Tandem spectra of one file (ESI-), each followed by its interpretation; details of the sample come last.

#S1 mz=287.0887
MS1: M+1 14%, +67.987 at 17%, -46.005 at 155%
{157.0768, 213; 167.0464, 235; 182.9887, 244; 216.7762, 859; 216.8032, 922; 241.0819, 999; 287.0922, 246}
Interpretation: Tentative composition C11H15N2O7-. This scan alone may not settle the call. Much of the strong signal is not assigned to this ion. Elutes at 3.2 min. Collision energy 40.

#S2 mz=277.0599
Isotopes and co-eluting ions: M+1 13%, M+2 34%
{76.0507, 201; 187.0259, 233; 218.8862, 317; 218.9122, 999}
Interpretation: Reads as inorganic or metal-containing ion. (p = 0.65). Elutes at 3.2 min. Collision energy 40.

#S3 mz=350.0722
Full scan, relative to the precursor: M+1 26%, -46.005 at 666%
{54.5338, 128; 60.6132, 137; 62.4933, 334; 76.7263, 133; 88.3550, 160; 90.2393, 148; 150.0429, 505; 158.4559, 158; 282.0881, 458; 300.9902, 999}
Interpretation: Tentative composition C11H13N5NaO7-. This ion alone may not settle the call. Much of the strong signal is not assigned to this ion. Elutes at 3.2 min. Collision energy 40.

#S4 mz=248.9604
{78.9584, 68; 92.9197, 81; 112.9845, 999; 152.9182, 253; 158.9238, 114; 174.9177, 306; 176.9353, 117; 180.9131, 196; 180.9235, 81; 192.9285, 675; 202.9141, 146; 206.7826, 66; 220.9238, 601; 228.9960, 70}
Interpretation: Reads as inorganic or metal-containing ion. (p = 0.80) The spectrum may be mixed. Elutes at 3.2 min. Collision energy 40.

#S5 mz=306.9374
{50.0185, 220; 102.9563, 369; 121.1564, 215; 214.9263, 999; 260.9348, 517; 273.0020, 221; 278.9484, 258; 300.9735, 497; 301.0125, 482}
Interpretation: Reads as inorganic or metal-containing ion. (p = 0.80) The spectrum may be mixed. Elutes at 3.2 min. Collision energy 40.

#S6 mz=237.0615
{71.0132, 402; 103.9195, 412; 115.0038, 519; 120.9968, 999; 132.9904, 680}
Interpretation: Tentative composition C8H13O8-. This scan alone may not settle the call. Much of the strong signal is not assigned to this ion. The spectrum may be mixed. Elutes at 3.2 min. Collision energy 40.

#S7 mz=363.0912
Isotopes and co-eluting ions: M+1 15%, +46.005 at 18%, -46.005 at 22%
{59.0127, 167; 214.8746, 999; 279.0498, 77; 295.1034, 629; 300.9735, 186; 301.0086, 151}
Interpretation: Tentative composition C12H20NaO11-. This ion alone may not settle the call. Much of the strong signal is not assigned to this ion. Elutes at 3.2 min. Collision energy 40.

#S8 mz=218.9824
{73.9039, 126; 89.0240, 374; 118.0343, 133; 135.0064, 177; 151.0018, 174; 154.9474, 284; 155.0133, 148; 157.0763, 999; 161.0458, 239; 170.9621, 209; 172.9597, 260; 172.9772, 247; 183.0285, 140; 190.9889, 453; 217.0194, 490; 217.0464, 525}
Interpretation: Unassigned. The spectrum may be mixed. Elutes at 3.2 min. Collision energy 40.

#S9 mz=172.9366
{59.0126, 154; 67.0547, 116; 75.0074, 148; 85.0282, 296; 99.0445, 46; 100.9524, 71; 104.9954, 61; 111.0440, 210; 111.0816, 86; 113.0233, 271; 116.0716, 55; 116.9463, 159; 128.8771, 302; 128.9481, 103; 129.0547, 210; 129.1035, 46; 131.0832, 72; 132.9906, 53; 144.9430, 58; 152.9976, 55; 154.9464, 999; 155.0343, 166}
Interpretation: Unknown. The spectrum may be mixed. Elutes at 3.2 min. Collision energy 40.

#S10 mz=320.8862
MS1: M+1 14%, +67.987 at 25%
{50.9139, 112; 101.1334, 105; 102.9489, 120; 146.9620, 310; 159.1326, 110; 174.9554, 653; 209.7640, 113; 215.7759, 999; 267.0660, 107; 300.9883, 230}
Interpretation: Reads as inorganic or metal-containing ion. (p = 0.65). Elutes at 3.2 min. Collision energy 40.

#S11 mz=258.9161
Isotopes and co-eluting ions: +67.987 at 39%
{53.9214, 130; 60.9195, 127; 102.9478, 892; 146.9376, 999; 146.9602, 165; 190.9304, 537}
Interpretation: Reads as inorganic or metal-containing ion. (p = 0.80). Elutes at 3.3 min. Collision energy 40.

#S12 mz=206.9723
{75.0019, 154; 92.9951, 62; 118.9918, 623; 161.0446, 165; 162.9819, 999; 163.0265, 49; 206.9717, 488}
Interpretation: Precursor loses CO2 to 162.9819. The spectrum may be mixed. Elutes at 3.3 min. Collision energy 40.

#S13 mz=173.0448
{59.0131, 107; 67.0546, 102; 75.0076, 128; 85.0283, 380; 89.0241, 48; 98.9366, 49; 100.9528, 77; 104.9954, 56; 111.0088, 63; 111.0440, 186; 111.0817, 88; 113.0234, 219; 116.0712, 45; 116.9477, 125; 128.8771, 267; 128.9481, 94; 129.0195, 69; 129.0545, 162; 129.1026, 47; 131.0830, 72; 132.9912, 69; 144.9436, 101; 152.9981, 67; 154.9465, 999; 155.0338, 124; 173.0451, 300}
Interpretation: Tentative composition C7H9O5-. The spectrum may be mixed. Elutes at 3.3 min. Collision energy 40.

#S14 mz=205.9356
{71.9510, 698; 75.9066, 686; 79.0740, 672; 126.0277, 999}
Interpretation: Reads as inorganic or metal-containing ion. This scan alone may not settle the call. (p = 0.78) The spectrum may be mixed. Elutes at 3.3 min. Collision energy 40.

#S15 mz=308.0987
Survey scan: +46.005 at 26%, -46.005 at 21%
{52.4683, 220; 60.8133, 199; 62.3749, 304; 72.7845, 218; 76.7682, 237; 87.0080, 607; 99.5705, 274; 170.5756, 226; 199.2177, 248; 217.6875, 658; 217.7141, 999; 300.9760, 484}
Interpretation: Tentative composition C11H18NO9-. Much of the strong signal is not assigned to this ion. Elutes at 3.3 min. Collision energy 40.

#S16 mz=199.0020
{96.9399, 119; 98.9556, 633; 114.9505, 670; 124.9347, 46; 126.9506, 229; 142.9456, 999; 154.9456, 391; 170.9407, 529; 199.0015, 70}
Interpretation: Reads as inorganic or metal-containing ion. (p = 0.80) The spectrum may be mixed. Elutes at 3.3 min. Collision energy 40.

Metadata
Species: Triticum aestivum
MS platform: Thermo Q Exactive HF-X Orbitrap
Extract: 80% methanol
Strain: Zhoumai 22
Material: grain
Method: negative polarity, C18
Sample: cultivar: ZM22; sample source: wheat grains
Title: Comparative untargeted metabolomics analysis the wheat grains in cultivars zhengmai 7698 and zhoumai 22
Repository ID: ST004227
